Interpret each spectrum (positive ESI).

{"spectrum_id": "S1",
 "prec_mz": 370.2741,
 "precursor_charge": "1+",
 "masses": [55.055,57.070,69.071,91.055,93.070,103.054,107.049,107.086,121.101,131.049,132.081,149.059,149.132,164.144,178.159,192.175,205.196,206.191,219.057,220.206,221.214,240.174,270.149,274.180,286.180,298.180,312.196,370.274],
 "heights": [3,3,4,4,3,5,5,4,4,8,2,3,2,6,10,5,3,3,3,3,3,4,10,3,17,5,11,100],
 "annotation": ["C4H7+","C4H9+","C5H9+","C7H7+","C7H9+","C8H7+","C7H7O+","C8H11+","C9H13+","C9H7O+","C9H10N+","C9H9O2+","C11H17+","C11H18N+","C12H20N+","C13H22N+","C15H25+","C14H24N+","","C15H26N+","","","C17H20NO2+","C17H24NO2+ (C7H12 lost)","","C19H24NO2+ (C5H12 lost)","C20H26NO2+ (C4H10 lost)","precursor"]}
Interpretation: Ion formula probably C24H36NO2+. Confidence 0.70. Retention 310 s.

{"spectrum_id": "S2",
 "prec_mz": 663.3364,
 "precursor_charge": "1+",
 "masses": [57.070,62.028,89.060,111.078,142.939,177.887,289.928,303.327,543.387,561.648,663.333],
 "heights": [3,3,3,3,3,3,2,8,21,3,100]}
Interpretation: Low-mass fragments fit 89.060 C4H9O2+, 57.070 C4H9+. No confident formula. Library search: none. Retention 313 s.

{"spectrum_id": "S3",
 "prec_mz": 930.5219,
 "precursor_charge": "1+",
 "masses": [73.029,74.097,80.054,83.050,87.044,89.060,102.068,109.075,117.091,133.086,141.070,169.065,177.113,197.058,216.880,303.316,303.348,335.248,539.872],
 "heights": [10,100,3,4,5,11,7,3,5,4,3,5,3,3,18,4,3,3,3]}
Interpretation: Low-mass fragments fit 89.060 C4H9O2+, 87.044 C4H7O2+, 74.097 C4H12N+, 73.029 C3H5O2+. No confident formula. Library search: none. Retention 326 s.

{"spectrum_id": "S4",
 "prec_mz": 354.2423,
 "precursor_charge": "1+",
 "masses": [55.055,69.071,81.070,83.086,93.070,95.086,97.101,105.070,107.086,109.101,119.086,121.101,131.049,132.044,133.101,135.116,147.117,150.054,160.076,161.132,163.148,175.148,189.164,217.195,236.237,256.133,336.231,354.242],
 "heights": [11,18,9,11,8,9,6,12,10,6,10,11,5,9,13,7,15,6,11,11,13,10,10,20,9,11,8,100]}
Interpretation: Tentative formulas, best first: C23H32NO2+ 0.90. If C23H32NO2+: assigned ions: 256.133 C16H18NO2+, 217.195 C16H25+, 189.164 C14H21+, 175.148 C13H19+, 163.148 C12H19+, 161.132 C12H17+, 160.076 C10H10NO+, 147.117 C11H15+, 135.116 C10H15+, 133.101 C10H13+, 132.044 C8H6NO+, 131.049 C9H7O+, 121.101 C9H13+, 119.086 C9H11+, 109.101 C8H13+, 107.086 C8H11+, 105.070 C8H9+, 97.101 C7H13+, 95.086 C7H11+, 93.070 C7H9+, 83.086 C6H11+, 81.070 C6H9+, 69.071 C5H9+, 55.055 C4H7+. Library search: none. Retention 332 s.

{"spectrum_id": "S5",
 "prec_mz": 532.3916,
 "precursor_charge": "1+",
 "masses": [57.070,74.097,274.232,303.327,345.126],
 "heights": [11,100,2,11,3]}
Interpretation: Low-mass fragments fit 74.097 C4H12N+, 57.070 C4H9+. No confident formula. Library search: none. Retention 351 s.

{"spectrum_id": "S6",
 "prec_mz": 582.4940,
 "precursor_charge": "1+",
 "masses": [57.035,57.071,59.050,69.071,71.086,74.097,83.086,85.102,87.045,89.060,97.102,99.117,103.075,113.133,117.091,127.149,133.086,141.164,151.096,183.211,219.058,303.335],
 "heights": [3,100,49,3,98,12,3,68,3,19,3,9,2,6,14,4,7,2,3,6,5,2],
 "annotation": ["","C4H9+","C3H7O+","","C5H11+","","","C6H13+","","","","C7H15+","","C8H17+","C6H13O2+","","","","","C13H27+","",""]}
Interpretation: [M+NH4]+ of C31H64O8; a weak lead is CCCCCCCCCCCCOCC(C)OCC(C)OCC(C)OCC(C)OCC(C)OCCOCCO or something close to it. Confidence 0.51. Retention 353 s.
Possible structures for C31H64O8 [M+NH4]+ (probability): CCCCCCCCCCOCC(C)OCC(C)OCC(C)OCC(C)OCC(C)OCC(C)OCC(C)O (in silico), p=11%; CCCCCCCCCCCCOCC(C)OCC(C)OCC(C)OCC(C)OCC(C)OCCOCCO, p=6%; CCCCCCCCCCCCCOCC(C)OCC(C)OCC(C)OCC(C)OCCOCCOCCO, p=5%; something else, p=78%

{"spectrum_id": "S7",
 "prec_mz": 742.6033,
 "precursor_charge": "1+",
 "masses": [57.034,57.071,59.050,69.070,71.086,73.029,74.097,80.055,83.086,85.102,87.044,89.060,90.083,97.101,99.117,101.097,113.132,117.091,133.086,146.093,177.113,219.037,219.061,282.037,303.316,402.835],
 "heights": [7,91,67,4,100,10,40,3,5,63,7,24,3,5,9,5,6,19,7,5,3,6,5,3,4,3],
 "annotation": ["C3H5O+","C4H9+","C3H7O+","C5H9+","C5H11+","C3H5O2+","","","C6H11+","C6H13+","C4H7O2+","","","C7H13+","C7H15+","C6H13O+","C8H17+","C6H13O2+","","","","","","","",""]}
Interpretation: Ion formula probably C39H84NO11+. Confidence 0.87. Retention 366 s.

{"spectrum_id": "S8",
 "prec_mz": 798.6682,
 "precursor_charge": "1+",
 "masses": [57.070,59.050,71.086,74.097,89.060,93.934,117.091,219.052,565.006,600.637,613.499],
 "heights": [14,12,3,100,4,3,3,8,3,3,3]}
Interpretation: Low-mass fragments fit 74.097 C4H12N+, 59.050 C3H7O+, 57.070 C4H9+. No confident formula. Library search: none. Retention 367 s.

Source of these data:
Organism or sample type: Staphylococcus
MS platform: Q Exactive HF
Study design: Butanol-extracted peptides from bacterial culture supernatants of Staphylococcus were analysed by non-targeted LC-MS/MS. The design includes heterologous expression of an antimicrobial peptide gene cluster and knockouts of individual cluster genes, plus cultures in different media.
Preparation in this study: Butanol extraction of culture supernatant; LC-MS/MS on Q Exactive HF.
Medium: BM
Title: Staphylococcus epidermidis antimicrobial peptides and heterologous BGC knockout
Keywords: Antimicrobial Peptides, Non-targeted Metabolomics
Repository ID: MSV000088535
